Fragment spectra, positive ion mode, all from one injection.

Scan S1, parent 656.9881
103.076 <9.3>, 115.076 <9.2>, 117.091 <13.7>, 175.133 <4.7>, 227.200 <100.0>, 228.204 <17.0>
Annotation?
By mass alone: 117.091 C6H13O2+, 115.076 C6H11O2+, 103.076 C5H11O2+. No formula scored well. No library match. Retention time: 29.5 min.

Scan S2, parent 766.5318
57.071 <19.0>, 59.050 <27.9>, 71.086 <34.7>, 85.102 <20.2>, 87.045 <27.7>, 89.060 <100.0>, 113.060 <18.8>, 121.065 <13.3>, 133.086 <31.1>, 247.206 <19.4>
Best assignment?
By mass alone: 121.065 C8H9O+, 113.060 C6H9O2+, 89.060 C4H9O2+, 87.045 C4H7O2+, 85.102 C6H13+, 71.086 C5H11+, 59.050 C3H7O+, 57.071 C4H9+. Often a marker: 89.060 (polyethylene glycol unit); isomers are possible. No formula scored well. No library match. Retention time: 29.6 min.

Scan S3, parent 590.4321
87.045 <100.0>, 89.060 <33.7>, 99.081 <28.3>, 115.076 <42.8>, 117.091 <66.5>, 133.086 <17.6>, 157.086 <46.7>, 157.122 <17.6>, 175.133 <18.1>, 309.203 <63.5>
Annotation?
By mass alone: 117.091 C6H13O2+, 115.076 C6H11O2+, 99.081 C6H11O+, 89.060 C4H9O2+, 87.045 C4H7O2+. Often a marker: 89.060 (polyethylene glycol unit); isomers are possible. No formula scored well. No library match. Retention time: 29.6 min.

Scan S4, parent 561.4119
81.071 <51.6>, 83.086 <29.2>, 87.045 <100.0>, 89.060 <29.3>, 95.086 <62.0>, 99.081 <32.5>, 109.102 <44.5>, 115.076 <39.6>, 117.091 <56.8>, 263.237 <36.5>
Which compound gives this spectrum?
By mass alone: 117.091 C6H13O2+, 115.076 C6H11O2+, 109.102 C8H13+, 99.081 C6H11O+, 95.086 C7H11+, 89.060 C4H9O2+, 87.045 C4H7O2+, 83.086 C6H11+, 81.071 C6H9+. Often a marker: 89.060 (polyethylene glycol unit); isomers are possible. No formula scored well. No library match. Retention time: 29.6 min.

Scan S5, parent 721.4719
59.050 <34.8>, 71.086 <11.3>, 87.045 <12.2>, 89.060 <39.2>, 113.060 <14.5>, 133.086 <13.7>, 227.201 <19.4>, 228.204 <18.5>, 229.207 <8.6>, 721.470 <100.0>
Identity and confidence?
By mass alone: 113.060 C6H9O2+, 89.060 C4H9O2+, 87.045 C4H7O2+, 71.086 C5H11+, 59.050 C3H7O+. Often a marker: 89.060 (polyethylene glycol unit); isomers are possible. No formula scored well. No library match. Retention time: 29.6 min.

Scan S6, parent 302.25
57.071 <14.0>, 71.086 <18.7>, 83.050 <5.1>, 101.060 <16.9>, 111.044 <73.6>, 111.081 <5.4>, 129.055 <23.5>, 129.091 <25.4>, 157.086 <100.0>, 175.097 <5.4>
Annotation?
By mass alone: 111.081 C7H11O+, 101.060 C5H9O2+, 83.050 C5H7O+, 71.086 C5H11+. No formula scored well. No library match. Retention time: 29.6 min.

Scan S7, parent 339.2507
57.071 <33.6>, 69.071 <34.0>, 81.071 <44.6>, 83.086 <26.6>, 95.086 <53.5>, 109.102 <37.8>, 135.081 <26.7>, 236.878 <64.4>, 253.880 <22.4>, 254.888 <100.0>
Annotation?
By mass alone: 109.102 C8H13+, 95.086 C7H11+, 83.086 C6H11+, 81.071 C6H9+, 69.071 C5H9+. No formula scored well. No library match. Retention time: 29.6 min.

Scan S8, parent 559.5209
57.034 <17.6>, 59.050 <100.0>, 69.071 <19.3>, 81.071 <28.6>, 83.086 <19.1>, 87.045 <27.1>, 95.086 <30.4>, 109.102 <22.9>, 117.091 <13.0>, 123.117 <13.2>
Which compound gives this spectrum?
By mass alone: 123.117 C9H15+, 117.091 C6H13O2+, 109.102 C8H13+, 95.086 C7H11+, 87.045 C4H7O2+, 83.086 C6H11+, 81.071 C6H9+, 69.071 C5H9+, 59.050 C3H7O+. No formula scored well. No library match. Retention time: 29.6 min.

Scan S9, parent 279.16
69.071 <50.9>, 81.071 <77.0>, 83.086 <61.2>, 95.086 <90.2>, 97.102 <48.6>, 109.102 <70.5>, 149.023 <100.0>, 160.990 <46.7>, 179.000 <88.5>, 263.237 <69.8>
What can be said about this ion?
By mass alone: 109.102 C8H13+, 97.102 C7H13+, 95.086 C7H11+, 83.086 C6H11+, 81.071 C6H9+, 69.071 C5H9+. No formula scored well. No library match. Retention time: 29.6 min.

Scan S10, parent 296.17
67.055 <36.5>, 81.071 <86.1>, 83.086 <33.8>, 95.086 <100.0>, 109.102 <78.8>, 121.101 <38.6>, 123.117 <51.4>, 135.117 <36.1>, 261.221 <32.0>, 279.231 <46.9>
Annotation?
By mass alone: 123.117 C9H15+, 121.101 C9H13+, 109.102 C8H13+, 95.086 C7H11+, 83.086 C6H11+, 81.071 C6H9+, 67.055 C5H7+. No formula scored well. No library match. Retention time: 29.6 min.

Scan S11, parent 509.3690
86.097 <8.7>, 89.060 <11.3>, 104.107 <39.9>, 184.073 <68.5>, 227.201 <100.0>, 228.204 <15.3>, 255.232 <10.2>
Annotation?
By mass alone: 104.107 C5H14NO+, 89.060 C4H9O2+, 86.097 C5H12N+. Often a marker: 104.107 (choline); isomers are possible. No formula scored well. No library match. Retention time: 29.6 min.

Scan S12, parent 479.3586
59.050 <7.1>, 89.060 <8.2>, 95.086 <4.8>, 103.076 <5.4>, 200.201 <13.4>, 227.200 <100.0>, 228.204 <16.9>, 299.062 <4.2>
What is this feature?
By mass alone: 103.076 C5H11O2+, 89.060 C4H9O2+, 59.050 C3H7O+. No formula scored well. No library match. Retention time: 29.6 min.

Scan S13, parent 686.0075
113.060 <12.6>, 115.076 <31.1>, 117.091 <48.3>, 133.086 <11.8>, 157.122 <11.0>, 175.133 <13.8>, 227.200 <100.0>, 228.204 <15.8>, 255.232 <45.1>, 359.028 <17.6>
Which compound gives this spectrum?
By mass alone: 117.091 C6H13O2+, 115.076 C6H11O2+, 113.060 C6H9O2+. No formula scored well. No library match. Retention time: 29.6 min.

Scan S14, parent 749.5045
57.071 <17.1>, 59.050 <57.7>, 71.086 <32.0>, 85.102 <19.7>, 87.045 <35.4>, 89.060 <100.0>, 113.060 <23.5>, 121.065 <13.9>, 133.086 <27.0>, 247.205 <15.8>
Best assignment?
By mass alone: 121.065 C8H9O+, 113.060 C6H9O2+, 89.060 C4H9O2+, 87.045 C4H7O2+, 85.102 C6H13+, 71.086 C5H11+, 59.050 C3H7O+. Often a marker: 89.060 (polyethylene glycol unit); isomers are possible. No formula scored well. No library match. Retention time: 29.6 min.

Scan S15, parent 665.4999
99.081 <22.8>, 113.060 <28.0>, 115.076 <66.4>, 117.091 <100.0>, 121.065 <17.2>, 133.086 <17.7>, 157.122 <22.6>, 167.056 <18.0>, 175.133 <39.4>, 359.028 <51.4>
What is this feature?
By mass alone: 121.065 C8H9O+, 117.091 C6H13O2+, 115.076 C6H11O2+, 113.060 C6H9O2+, 99.081 C6H11O+. No formula scored well. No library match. Retention time: 29.6 min.

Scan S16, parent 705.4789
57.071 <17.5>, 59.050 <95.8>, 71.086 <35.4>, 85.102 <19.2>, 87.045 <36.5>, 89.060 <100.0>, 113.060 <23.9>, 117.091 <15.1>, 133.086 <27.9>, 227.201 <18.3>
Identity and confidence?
By mass alone: 117.091 C6H13O2+, 113.060 C6H9O2+, 89.060 C4H9O2+, 87.045 C4H7O2+, 85.102 C6H13+, 71.086 C5H11+, 59.050 C3H7O+. Often a marker: 89.060 (polyethylene glycol unit); isomers are possible. No formula scored well. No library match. Retention time: 29.6 min.

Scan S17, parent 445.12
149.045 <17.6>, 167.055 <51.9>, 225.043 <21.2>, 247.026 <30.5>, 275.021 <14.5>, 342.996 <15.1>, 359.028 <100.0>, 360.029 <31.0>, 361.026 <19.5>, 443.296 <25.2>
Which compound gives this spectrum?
Likely siloxane background ion. Estimated probability 0.95. Retention time: 29.7 min.

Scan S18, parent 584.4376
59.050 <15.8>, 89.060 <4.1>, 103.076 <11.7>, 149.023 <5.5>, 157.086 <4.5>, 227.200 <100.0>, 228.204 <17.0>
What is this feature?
By mass alone: 103.076 C5H11O2+, 59.050 C3H7O+. No formula scored well. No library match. Retention time: 29.7 min.

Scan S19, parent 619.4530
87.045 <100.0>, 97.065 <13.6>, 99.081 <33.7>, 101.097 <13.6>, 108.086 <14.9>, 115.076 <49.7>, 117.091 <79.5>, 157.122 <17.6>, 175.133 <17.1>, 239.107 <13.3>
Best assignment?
By mass alone: 117.091 C6H13O2+, 115.076 C6H11O2+, 101.097 C6H13O+, 99.081 C6H11O+, 97.065 C6H9O+, 87.045 C4H7O2+. No formula scored well. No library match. Retention time: 29.7 min.

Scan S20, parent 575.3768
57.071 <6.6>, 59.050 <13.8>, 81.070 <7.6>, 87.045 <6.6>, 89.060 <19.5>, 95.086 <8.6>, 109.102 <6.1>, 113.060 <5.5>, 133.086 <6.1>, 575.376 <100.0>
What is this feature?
By mass alone: 113.060 C6H9O2+, 109.102 C8H13+, 95.086 C7H11+, 89.060 C4H9O2+, 87.045 C4H7O2+, 81.070 C6H9+, 59.050 C3H7O+, 57.071 C4H9+. Often a marker: 89.060 (polyethylene glycol unit); isomers are possible. No formula scored well. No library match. Retention time: 29.7 min.

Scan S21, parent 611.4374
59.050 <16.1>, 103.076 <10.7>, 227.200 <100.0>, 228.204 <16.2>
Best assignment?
By mass alone: 103.076 C5H11O2+, 59.050 C3H7O+. No formula scored well. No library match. Retention time: 29.7 min.

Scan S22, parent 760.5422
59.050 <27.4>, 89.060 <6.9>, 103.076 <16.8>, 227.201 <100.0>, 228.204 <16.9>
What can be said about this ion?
By mass alone: 103.076 C5H11O2+, 89.060 C4H9O2+, 59.050 C3H7O+. No formula scored well. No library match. Retention time: 29.7 min.

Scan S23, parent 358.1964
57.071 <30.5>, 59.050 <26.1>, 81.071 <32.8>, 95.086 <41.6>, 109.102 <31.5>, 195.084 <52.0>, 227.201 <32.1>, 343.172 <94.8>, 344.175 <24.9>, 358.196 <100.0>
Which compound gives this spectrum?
By mass alone: 109.102 C8H13+, 95.086 C7H11+, 81.071 C6H9+, 59.050 C3H7O+. No formula scored well. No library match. Retention time: 29.7 min.

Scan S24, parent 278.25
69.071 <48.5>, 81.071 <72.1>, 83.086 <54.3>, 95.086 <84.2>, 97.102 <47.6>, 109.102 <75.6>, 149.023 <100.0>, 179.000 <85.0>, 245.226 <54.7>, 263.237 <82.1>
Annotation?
By mass alone: 109.102 C8H13+, 97.102 C7H13+, 95.086 C7H11+, 83.086 C6H11+, 81.071 C6H9+, 69.071 C5H9+. No formula scored well. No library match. Retention time: 29.8 min.

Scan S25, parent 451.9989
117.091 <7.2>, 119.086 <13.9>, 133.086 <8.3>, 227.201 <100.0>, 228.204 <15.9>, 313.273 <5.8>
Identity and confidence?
By mass alone: 119.086 C9H11+, 117.091 C6H13O2+. No formula scored well. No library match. Retention time: 29.8 min.

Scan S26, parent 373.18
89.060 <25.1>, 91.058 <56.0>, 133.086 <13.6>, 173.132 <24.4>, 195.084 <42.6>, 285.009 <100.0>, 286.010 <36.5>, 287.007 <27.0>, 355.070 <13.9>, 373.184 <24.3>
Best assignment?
By mass alone: 89.060 C4H9O2+. Often a marker: 89.060 (polyethylene glycol unit); isomers are possible. No formula scored well. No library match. Retention time: 29.8 min.

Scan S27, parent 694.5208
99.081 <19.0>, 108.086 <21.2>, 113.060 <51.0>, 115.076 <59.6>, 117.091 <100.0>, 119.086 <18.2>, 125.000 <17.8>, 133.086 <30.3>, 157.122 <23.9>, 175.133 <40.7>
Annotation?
By mass alone: 119.086 C9H11+, 117.091 C6H13O2+, 115.076 C6H11O2+, 113.060 C6H9O2+, 99.081 C6H11O+. No formula scored well. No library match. Retention time: 29.8 min.

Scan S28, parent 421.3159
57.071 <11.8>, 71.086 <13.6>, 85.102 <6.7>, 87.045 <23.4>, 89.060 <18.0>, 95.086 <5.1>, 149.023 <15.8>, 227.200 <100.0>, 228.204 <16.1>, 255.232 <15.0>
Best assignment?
By mass alone: 95.086 C7H11+, 89.060 C4H9O2+, 87.045 C4H7O2+, 85.102 C6H13+, 71.086 C5H11+, 57.071 C4H9+. Often a marker: 89.060 (polyethylene glycol unit); isomers are possible. No formula scored well. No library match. Retention time: 29.8 min.

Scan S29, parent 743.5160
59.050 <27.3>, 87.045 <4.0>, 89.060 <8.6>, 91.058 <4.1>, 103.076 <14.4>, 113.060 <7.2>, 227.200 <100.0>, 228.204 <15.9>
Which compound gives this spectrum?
By mass alone: 113.060 C6H9O2+, 103.076 C5H11O2+, 89.060 C4H9O2+, 59.050 C3H7O+. No formula scored well. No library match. Retention time: 29.8 min.

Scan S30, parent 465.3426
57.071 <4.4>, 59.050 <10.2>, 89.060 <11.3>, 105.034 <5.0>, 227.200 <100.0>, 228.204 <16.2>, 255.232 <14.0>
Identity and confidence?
By mass alone: 89.060 C4H9O2+, 59.050 C3H7O+. No formula scored well. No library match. Retention time: 29.9 min.

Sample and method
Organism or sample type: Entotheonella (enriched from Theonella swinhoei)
Acquired on: Q Exactive
Project: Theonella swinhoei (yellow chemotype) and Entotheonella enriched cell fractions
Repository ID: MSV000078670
